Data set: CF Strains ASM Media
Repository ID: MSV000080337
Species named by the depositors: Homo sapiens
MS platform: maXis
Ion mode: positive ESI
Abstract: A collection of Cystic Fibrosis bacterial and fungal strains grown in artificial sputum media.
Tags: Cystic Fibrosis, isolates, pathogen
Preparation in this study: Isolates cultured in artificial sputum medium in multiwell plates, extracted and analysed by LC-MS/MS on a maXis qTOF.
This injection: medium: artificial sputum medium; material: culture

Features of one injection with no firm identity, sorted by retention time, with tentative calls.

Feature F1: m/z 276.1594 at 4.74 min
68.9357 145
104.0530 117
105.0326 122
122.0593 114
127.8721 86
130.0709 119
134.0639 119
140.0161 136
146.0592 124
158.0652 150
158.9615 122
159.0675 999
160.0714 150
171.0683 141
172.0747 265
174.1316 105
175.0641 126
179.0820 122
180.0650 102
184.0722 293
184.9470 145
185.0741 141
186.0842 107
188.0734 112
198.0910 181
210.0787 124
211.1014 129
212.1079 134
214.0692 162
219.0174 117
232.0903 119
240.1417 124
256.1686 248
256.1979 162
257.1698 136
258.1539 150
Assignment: Ion C16H22NO3+, likely [M+H]+ of C16H21NO3; structure open. Much of the strong signal is not assigned to this ion.

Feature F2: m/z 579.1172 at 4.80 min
141.1002 115
179.0567 107 C7H7N4O2+
198.0275 135
207.0548 663
208.0595 133
208.0672 132
219.0223 161
225.0662 532
226.0700 235
237.0356 486
244.0400 245
249.7324 113
251.0063 106
253.0442 999
254.0498 120
255.0458 282
256.0546 102
262.0518 363
263.0103 150
269.0301 430
273.0548 239
274.0636 113
275.2875 109
281.0215 198
287.0348 165
290.1396 122
298.9927 102
299.0282 293
300.0359 102
317.0467 159
356.0711 128
417.0877 111
435.1125 107
462.0957 104
487.0690 145 C24H15N4O6S+ loss of C3H8O3
505.0875 226
Assignment: Tentative composition C27H23N4O9S+.

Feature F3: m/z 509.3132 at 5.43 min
97.9603 71
112.0889 98
115.0432 124
121.0599 85
168.0116 77
186.0679 85
199.1004 100
239.9876 69
242.1512 73 C14H21NNaO+
244.1743 218
264.1403 68 C18H18NO+
265.1324 75
266.1507 999 C16H21NNaO+
267.1598 295
268.1717 340 C18H22NO+
269.1546 94 C18H21O2+
269.1780 111
282.1472 101
284.1675 92
287.0836 101
309.8902 98
341.0121 68
345.9746 69
359.0253 75
364.1016 103
378.9209 71
381.0638 75
381.2462 75
383.1310 92
415.2833 81
453.1549 118
461.1366 77
474.9148 81
506.3219 86
507.2841 77
507.3199 75
Assignment: Tentative composition C32H42N2NaO2+. This scan alone may not settle the call.

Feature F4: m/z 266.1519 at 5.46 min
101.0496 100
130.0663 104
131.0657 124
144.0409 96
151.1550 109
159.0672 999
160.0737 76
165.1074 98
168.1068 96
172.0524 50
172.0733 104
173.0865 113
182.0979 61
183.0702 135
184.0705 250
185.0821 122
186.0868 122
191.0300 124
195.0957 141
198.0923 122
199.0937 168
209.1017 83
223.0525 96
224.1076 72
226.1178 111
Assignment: Composition C16H21NNaO+; not identified further. This ion alone may not settle the call. Much of the strong signal is not assigned to this ion.

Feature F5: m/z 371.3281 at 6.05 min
95.0856 119 C7H11+
107.0838 111
109.1009 95 C8H13+
111.1179 125 C8H15+
133.0646 89 C9H9O+
135.1155 121 C10H15+
137.0192 119
152.0631 125
164.9338 79
176.9047 97
197.1306 71
244.0852 61
267.1657 107
268.2130 91
268.2642 999 C17H34NO+ loss of C4H9NO2
268.2976 125 C18H38N+ loss of C3H5NO3
268.9166 45
269.2635 192
270.2646 101
272.1559 40
279.0073 83
280.1207 57
284.0938 51
298.2028 135
301.1657 93
324.2136 99
324.3354 77
325.3349 121
333.1727 83
335.2987 101
338.6741 61
354.0916 127
356.0972 67
367.3557 59
Assignment: Tentative composition C21H43N2O3+.

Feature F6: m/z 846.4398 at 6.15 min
82.9742 80
98.8813 88
107.0860 102 C8H11+
117.0734 88
119.0861 369 C9H11+
120.0887 83
129.0505 114
135.0810 154 C9H11O+
151.0745 80 C9H11O2+
242.9501 107
277.0982 100
281.1379 161 C15H21O5+
282.1404 100
296.1107 87
300.3110 83
300.8762 80
309.1350 95 C16H21O6+
349.7119 99
399.2143 107
415.2137 817 C24H31O6+
416.2159 358
417.2202 106
424.0919 83
432.2378 165 C24H34NO6+
433.2325 111
437.0142 135
437.1936 999
438.1993 85
453.1636 104 C36H21+
557.1514 109
596.4508 85 C41H58NO2+
598.7493 125
659.5915 92
661.6153 109
807.9931 92
813.0814 97
Assignment: Tentative composition C48H64NO12+. This ion alone may not settle the call.

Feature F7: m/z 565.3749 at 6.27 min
95.0507 142
110.1019 127
112.0923 113
143.0907 109
148.1470 196
188.0471 120 C12H7NNa+
255.1903 96
267.1235 122
270.1794 136
284.2010 98 C19H26NO+
285.2023 91
285.3080 85
286.3465 96
288.9019 87
291.0751 98
292.1696 283
293.1724 142
294.1828 999
295.1893 432
296.1878 100
296.8690 107
298.2440 102
310.1842 107
313.2199 96
318.2532 156
320.8650 142
323.1086 93
335.2078 131 C20H28N2NaO+
335.2624 96
367.0891 87
372.1336 116
389.2288 109
421.0351 120
451.1556 98
455.1374 129
562.3384 87
Assignment: Tentative composition C36H50N2NaO2+. This ion alone may not settle the call.

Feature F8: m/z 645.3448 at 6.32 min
85.0329 194
112.1492 104
118.0929 194
183.0988 132 C8H16NaO3+
193.1128 115
195.0957 119
203.0834 143
248.9478 152 C4H2NaO11+
264.3303 170
272.1961 143
295.2034 126
297.0540 126
306.3033 119
313.2648 137
315.1054 999
315.1657 179 C12H27O9+
316.1113 176
329.1555 104
333.1134 205
334.1204 119
353.2302 525
353.2819 104
354.2312 300
355.2332 123
402.1864 150
425.0214 112
438.0034 108
448.8405 119
475.2109 251
476.2242 262
489.3531 104 C28H50NaO5+ loss of C2H4O8
497.9743 112
499.2819 163
500.2909 148
500.3195 161
645.3417 688 precursor
Assignment: Tentative composition C30H54NaO13+.
Ranked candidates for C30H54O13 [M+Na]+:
  CCCCCCCC(CC(=O)O)OC(=O)CC(CCCCC)OC1OC(C)C(O)C(O)C1OC1OC(C)C(O)C(O)C1O, p=10%
  CCCCCCC(CC(=O)O)OC(=O)CC(CCCCCC)OC1OC(C)C(O)C(O)C1OC1OC(C)C(O)C(O)C1O, p=8%
  CCCCCCCC(CC(=O)OC(CCCCC)CC(=O)O)OC1OC(C)C(O)C(O)C1OC1OC(C)C(O)C(O)C1O, p=4%
  other, p=78%

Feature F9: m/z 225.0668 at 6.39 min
79.0526 126
91.0548 121
104.9125 99
114.1283 62
119.0518 89
125.0400 83
126.0400 121
128.0633 124
129.0505 131
147.0603 130
152.0491 183 C11H6N+ loss of C2H3NO2
153.0451 204
168.1585 122
170.0585 92
171.0553 222 C10H7N2O+ loss of C3H2O
179.0614 999 C12H7N2+ loss of CH2O2
180.0616 145
181.0854 75
197.0693 51 C12H9N2O+ loss of CO
207.0567 266 C13H7N2O+ loss of H2O
209.0702 103
212.0961 55
Assignment: [M+H]+ of C13H8N2O2, probably phenazine-1-carboxylic acid, O=C(O)c1cccc2nc3ccccc3nc12. Class: Diazanaphthalenes.
Ranked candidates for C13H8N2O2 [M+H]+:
  phenazine-1-carboxylic acid, O=C(O)c1cccc2nc3ccccc3nc12, p=87%
  other, p=13%

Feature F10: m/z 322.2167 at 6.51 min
95.0857 71 C7H11+
97.8522 68
102.1215 88
111.1180 110 C8H15+
115.9619 71
120.0430 90
130.0642 72 C9H8N+ loss of C13H20O
144.0769 104
147.0025 83
149.1301 75
157.0800 67
159.0681 488
160.0741 213
162.0517 80
169.0889 111
172.0767 999 C11H10NO+ loss of C11H18
173.0817 193
180.0758 72
184.0766 160 C12H10NO+ loss of C10H18
184.1073 64
186.0949 83
187.0944 82
190.0287 76
196.0856 71
198.0926 82 C13H12NO+ loss of C9H16
199.0976 74
210.0926 210 C14H12NO+ loss of C8H16
211.1044 87
212.1058 84 C14H14NO+ loss of C8H14
213.1120 82
214.1168 98
237.1019 64
238.1406 96
266.1499 75
320.1997 79
322.2155 274 precursor
Assignment: Tentative composition C22H28NO+.

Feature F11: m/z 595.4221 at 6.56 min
95.0837 39
99.0474 40
125.1067 28
140.0774 35
146.1169 41 C7H16NO2+
159.0669 41
165.1664 42
172.1334 33
201.1139 27
239.7415 26
243.1391 53 C16H19O2+
261.0250 33
295.1899 38
295.2309 30
296.2009 107 C20H26NO+
297.2040 83
297.7192 26
297.8118 45
298.0143 29
298.2165 999 C20H28NO+
298.2888 36
299.2188 233
300.2311 33
301.1590 36
320.2032 30
323.1624 35
324.1602 31
335.1425 36
338.9854 28
343.2957 26
367.1464 42
371.1988 35
393.1094 29
395.9206 32
416.2564 44 C28H34NO2+ loss of C12H21N
429.1502 28
Assignment: Tentative composition C40H55N2O2+. This scan alone may not settle the call.

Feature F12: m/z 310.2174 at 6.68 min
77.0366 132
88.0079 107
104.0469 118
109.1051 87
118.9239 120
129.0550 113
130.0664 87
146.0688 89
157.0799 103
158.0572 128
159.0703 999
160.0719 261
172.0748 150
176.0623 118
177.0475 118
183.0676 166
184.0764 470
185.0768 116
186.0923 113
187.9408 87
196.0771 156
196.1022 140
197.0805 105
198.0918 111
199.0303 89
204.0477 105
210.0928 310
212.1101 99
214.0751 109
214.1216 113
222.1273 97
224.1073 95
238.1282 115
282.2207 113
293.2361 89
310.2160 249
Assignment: Losses from the precursor: CO to 282.2207. Small ions: 130.0664 C9H8N+.

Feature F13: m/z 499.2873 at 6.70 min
119.9361 67
124.9354 67
129.9258 60
153.1288 61 C10H17O+
167.9783 117
169.0475 117 C6H10NaO4+
182.0818 59
183.1005 430
184.0716 65
185.1065 78
187.0534 59
189.0597 70
202.1016 75
211.1299 333 C10H20NaO3+
229.1409 73 C10H22NaO4+
251.1291 77 C14H19O4+
271.0854 61
272.8359 77
319.8473 78
329.1567 258 C14H26NaO7+ loss of C10H18O2
330.1672 89
331.1909 66
353.2281 563 C18H34NaO5+ loss of C6H10O4
354.2330 229
357.1896 118
357.2459 69
358.1912 141
395.4655 83
411.1737 71
428.1456 60
437.2038 88
438.1988 64
449.1984 59
455.2051 59
479.3088 71
499.2882 999 precursor
Assignment: Tentative composition C24H44NaO9+.

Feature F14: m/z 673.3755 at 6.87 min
77.1081 40
117.0926 40
147.1084 49
169.0492 89 C8H9O4+
173.0159 46
184.0829 60
186.0325 52
200.2463 43
211.1306 94 C10H20NaO3+
217.9782 43
225.0579 40
265.0902 47
314.3078 39
315.1060 229
316.1143 74
317.2821 40
333.1234 73
334.1275 52
349.3182 40
350.7531 43
357.1926 77 C18H29O7+
359.2851 45
363.0401 40
369.6909 40
381.2607 395
382.2596 63
395.2756 40 C21H40NaO5+
503.2466 103
503.3203 40
505.5749 39
510.3014 42
517.1633 40
527.3192 94 C26H48NaO9+ loss of C6H10O4
528.3256 70
670.3661 40
673.3748 999 precursor
Assignment: Ion C32H58NaO13+, likely [M+Na]+ of C32H58O13; structure open.
Ranked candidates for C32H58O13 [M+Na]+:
  Rha-Rha-C10-C10, CCCCCCCC(CC(=O)O)OC(=O)CC(CCCCCCC)OC1OC(C)C(O)C(O)C1OC1OC(C)C(O)C(O)C1O, p=38%
  CCCCCCCC(CC(=O)O)OC(=O)CC(CCCCCCC)OC1OC(C)C(O)C(OC2OC(C)C(O)C(O)C2O)C1O, p=8%
  CCCCCC(C)C(CC(=O)O)OC(=O)CC(OC1OC(C)C(O)C(O)C1OC1OC(C)C(O)C(O)C1O)C(C)CCCCC, p=4%
  other, p=50%

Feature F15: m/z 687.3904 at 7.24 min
99.9873 105
129.0526 81 C4H10NaO3+
169.0437 175
184.0748 96
185.1539 93 C11H21O2+
197.1473 98
204.1726 110
211.1258 78
221.1032 103 C9H17O6+
239.0861 81 C19H11+
242.2872 93
285.2474 90
315.1038 379
315.1655 91 C12H27O9+
316.1054 128
345.0323 83
347.2587 96
349.0130 80
373.1503 83 C17H25O9+
395.2766 181
423.2363 93 C21H36NaO7+
503.2415 135
517.2608 163
518.2739 135
541.3293 165
542.3317 96
547.4667 123
549.7293 101
551.1984 88
577.3612 85 C29H53O11+ loss of C4H7NaO2
587.0402 85
611.0640 88
667.5149 135
680.3881 85
682.7546 100
687.3904 999 precursor
Assignment: Tentative composition C33H60NaO13+. This scan alone may not settle the call.

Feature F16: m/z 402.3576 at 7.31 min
122.0659 111
123.1334 116
129.8329 89
144.0219 46
153.1313 109
157.0152 87
160.0838 109
176.0650 122
184.0722 63
206.0916 107
242.2873 65
245.1143 92
264.2689 72
283.0394 83
283.2626 999 C18H35O2+ loss of C5H13NO2
283.3204 135
284.2690 429
285.1401 124
285.2610 100
297.1979 92
315.1931 96
340.2857 65 C20H38NO3+ loss of C3H10O
341.7320 70
343.1997 76
343.2255 78
354.2802 61
361.1982 83
362.2378 76
400.2372 85
400.3945 79
402.3579 115 precursor
Assignment: Tentative composition C23H48NO4+.
